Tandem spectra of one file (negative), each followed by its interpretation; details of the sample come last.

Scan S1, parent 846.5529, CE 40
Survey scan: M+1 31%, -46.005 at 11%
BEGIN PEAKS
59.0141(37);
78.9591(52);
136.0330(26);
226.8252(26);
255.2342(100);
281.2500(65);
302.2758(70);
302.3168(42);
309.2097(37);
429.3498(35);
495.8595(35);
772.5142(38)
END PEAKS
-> Tentative composition C44H81NO12P-. (p = 0.51). RT = 950 s.
Peaks: m/z 59.0141 C2H3O2- | m/z 78.9591 O3P- | m/z 255.2342 C16H31O2- | m/z 281.2500 C18H33O2- | m/z 309.2097 C21H27NO-• | m/z 772.5142 C41H75NO10P- (C3H6O2 lost)

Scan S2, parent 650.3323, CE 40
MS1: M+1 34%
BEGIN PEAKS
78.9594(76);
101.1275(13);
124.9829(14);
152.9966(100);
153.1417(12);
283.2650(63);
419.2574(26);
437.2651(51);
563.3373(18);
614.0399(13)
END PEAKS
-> A weak lead: PS 24:2;O2, C30H54NO12P, [M-H]-. (p = 0.88). RT = 913 s.
Peaks: m/z 78.9594 O3P- | m/z 152.9966 C3H6O5P- | m/z 283.2650 C18H35O2- | m/z 419.2574 C21H40O6P- | m/z 563.3373 C28H52O9P- (C2HNO3 lost)

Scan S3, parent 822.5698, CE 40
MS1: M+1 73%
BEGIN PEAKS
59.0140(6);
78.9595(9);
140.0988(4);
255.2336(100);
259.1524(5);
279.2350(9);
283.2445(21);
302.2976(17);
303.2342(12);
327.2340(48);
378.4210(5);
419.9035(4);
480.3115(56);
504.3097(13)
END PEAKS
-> Tentative composition C46H81NO9P-. RT = 878 s.
Peaks: m/z 59.0140 C2H3O2- | m/z 78.9595 O3P- | m/z 255.2336 C16H31O2- | m/z 283.2445 C21H31- | m/z 303.2342 C20H31O2- | m/z 327.2340 C22H31O2- | m/z 480.3115 C23H47NO7P- | m/z 504.3097 C25H47NO7P-

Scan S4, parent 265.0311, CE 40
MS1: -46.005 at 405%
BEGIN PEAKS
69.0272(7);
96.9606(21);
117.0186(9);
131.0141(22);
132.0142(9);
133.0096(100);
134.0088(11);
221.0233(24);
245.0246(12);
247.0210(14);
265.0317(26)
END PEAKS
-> Mass differences fit H2O to 247.0210, HF to 245.0246. RT = 935 s

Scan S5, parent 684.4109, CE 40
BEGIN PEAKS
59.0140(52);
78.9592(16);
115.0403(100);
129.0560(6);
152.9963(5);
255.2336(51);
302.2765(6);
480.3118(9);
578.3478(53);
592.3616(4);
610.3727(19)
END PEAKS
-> Formula candidates: C32H63NO12P- 0.67. If C32H63NO12P-: peaks explained: 610.3727 C29H57NO10P-, 578.3478 C28H53NO9P-, 480.3118 C23H47NO7P-, 255.2336 C16H31O2-, 152.9963 C3H6O5P-, 129.0560 C6H9O3-, 115.0403 C5H7O3-, 78.9592 O3P-, 59.0140 C2H3O2-. RT = 884 s

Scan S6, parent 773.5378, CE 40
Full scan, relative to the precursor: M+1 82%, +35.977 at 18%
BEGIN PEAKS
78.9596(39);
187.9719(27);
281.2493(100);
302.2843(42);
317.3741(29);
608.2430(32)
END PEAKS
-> Ion C42H78O10P-, likely [M-H]- of C42H79O10P; structure open. A better scan would help confirm this. (p = 0.75). RT = 937 s.
Peaks: m/z 78.9596 O3P- | m/z 281.2493 C18H33O2-

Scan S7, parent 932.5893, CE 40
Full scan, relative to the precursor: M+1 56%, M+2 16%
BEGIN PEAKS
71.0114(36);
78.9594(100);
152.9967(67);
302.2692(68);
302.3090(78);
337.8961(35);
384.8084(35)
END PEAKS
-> Tentative composition C48H87NO14P-. RT = 962 s

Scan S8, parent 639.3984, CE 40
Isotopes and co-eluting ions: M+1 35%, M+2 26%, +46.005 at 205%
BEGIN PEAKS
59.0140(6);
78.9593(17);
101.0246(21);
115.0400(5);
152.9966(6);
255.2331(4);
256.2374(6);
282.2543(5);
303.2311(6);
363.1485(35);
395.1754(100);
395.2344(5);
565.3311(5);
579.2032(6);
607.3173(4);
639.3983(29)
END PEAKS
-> No confident match or formula. RT = 884 s

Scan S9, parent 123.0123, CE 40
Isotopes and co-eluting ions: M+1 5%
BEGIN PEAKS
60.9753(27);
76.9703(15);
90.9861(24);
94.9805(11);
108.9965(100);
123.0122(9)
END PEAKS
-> Tentative composition C3H7O3S-. (p = 0.63). RT = 924 s.
Peaks: m/z 60.9753 CHOS- (C2H6O2 lost) | m/z 76.9703 CHO2S- (C2H6O lost) | m/z 90.9861 C2H3O2S- (CH4O lost) | m/z 94.9805 CH3O3S- (C2H4 lost) | m/z 108.9965 C2H5O3S- (CH2 lost) | m/z 123.0122 C3H7O3S- precursor

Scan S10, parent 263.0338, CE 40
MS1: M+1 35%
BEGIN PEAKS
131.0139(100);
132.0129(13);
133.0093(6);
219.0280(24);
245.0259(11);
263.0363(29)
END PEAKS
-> Possibly a dimer of the ion at 131.0139. RT = 895 s

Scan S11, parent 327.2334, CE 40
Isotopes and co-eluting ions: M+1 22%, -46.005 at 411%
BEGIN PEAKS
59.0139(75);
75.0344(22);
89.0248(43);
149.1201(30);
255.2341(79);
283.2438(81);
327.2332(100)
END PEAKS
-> Tentative composition C22H31O2-. Possibly formed in the source. RT = 899 s

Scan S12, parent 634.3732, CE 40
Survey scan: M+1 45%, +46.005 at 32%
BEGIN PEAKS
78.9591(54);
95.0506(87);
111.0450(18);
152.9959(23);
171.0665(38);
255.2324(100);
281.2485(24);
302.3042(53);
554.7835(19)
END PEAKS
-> No annotation. RT = 891 s

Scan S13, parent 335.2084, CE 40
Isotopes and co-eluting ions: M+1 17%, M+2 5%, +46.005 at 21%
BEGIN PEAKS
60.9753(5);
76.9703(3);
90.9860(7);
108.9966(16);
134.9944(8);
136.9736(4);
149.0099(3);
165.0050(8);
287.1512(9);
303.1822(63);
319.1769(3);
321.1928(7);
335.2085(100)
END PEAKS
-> Formula candidates: C16H31O7- 0.87. The first would be C16H32O7 as [M-H]-. If C16H31O7-: assigned ions: 321.1928 C15H29O7-, 319.1769 C15H27O7-, 303.1822 C15H27O6-, 287.1512 C14H23O6-, 165.0050 C4H5O7-, 149.0099 C4H5O6-, 136.9736 C2HO7-, 134.9944 C3H3O6-. Mass differences fit CH4O to 303.1822. RT = 897 s

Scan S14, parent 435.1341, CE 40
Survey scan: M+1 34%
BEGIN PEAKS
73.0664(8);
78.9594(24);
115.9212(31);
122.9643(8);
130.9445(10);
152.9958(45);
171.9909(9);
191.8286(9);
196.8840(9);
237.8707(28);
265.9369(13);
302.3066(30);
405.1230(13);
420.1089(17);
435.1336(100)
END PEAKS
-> Mass differences fit CH2O to 405.1230. RT = 902 s

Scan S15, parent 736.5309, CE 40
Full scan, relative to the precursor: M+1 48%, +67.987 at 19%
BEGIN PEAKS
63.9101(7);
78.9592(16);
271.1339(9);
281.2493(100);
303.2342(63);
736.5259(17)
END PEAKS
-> Likely the lipid PC O-34:5 (C42H76NO7P, [M-H]-). (p = 0.81). RT = 942 s.
Peaks: m/z 78.9592 O3P- | m/z 271.1339 C17H19O3- | m/z 281.2493 C18H33O2- | m/z 303.2342 C20H31O2- | m/z 736.5259 C42H75NO7P- precursor

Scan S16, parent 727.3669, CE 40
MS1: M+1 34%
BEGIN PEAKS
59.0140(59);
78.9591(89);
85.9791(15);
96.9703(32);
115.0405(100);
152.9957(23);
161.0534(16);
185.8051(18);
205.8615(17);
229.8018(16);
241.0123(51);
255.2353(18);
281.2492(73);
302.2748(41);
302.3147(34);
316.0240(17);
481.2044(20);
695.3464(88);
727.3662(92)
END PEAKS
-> Unknown. RT = 883 s

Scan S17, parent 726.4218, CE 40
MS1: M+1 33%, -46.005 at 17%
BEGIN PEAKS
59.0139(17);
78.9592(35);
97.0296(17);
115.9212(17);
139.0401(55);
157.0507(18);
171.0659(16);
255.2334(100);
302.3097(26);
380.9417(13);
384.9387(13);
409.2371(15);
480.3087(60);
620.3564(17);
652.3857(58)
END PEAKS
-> Tentative composition C34H65NO13P-. This ion alone may not settle the call. (p = 0.57). RT = 885 s.
Peaks: m/z 59.0139 C2H3O2- | m/z 78.9592 O3P- | m/z 97.0296 C5H5O2- | m/z 139.0401 C7H7O3- | m/z 157.0507 C7H9O4- | m/z 171.0659 C8H11O4- | m/z 255.2334 C16H31O2- | m/z 409.2371 C19H38O7P- | m/z 652.3857 C31H59NO11P- (C3H6O2 lost)

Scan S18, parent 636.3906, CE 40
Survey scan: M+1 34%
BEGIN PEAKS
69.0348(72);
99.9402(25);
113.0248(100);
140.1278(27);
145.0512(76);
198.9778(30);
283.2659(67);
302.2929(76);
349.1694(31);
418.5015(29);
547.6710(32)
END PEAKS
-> A weak lead: PC 23:1;O2, C31H60NO10P, [M-H]-. (p = 0.58). RT = 930 s.
Peaks: m/z 69.0348 C4H5O- | m/z 113.0248 C5H5O3- | m/z 145.0512 C6H9O4- | m/z 283.2659 C18H35O2- | m/z 349.1694 C22H23NO3-•

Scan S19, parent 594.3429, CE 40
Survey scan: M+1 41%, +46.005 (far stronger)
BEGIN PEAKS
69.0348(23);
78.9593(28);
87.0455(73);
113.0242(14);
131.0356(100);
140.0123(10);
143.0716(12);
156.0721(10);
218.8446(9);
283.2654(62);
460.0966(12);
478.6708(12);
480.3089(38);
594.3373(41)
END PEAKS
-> Unassigned. RT = 906 s

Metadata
Organism or sample type: Mus musculus
MS platform: Thermo Q Exactive HF hybrid Orbitrap
Material: anterior cingulate cortex
Strain: FVB129 (wild-type control for FMR1)
Genotype: wild type
Run details: chromatography: Reversed phase; Thermo Hypersil GOLD aQ (100 x 2.1mm,1.9um); treatment: WT
Data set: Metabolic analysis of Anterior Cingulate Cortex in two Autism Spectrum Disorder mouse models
